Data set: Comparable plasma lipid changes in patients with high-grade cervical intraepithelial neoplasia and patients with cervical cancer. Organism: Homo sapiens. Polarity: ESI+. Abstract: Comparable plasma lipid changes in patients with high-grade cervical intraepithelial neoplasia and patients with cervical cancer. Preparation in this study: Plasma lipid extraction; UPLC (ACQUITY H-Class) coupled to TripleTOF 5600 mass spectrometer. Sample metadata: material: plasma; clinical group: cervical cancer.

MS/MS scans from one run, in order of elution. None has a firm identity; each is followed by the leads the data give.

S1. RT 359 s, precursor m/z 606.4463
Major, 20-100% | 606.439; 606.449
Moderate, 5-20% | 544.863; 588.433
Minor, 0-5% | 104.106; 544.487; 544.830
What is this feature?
Tentative composition C32H65NO7P+. A better scan would help confirm this.

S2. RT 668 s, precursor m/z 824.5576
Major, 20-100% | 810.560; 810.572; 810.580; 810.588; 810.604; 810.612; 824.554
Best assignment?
Tentative composition C44H84KNO8P+. Another ion of the same compound would help confirm this.

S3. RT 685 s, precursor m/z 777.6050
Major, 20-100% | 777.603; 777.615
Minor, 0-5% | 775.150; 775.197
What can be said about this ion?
Tentative composition C42H86N2O8P+. A better scan would help confirm this.

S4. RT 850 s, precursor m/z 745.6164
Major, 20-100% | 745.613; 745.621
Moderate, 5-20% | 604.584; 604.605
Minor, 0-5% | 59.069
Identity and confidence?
Probably PE-Cer 40:1;O2, C42H85N2O6P, as [M+H]+.
Fragment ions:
- 745.621: C42H86N2O6P+ precursor
- 604.605: C40H78NO2+
- 604.584: C36H79NO3P+

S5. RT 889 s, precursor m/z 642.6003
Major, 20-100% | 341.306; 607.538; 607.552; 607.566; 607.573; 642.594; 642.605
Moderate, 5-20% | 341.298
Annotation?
Tentative composition C39H80NO5+.

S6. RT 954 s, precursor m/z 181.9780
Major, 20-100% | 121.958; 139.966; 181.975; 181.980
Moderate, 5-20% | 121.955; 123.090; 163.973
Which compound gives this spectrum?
Likely inorganic or metal-containing ion.
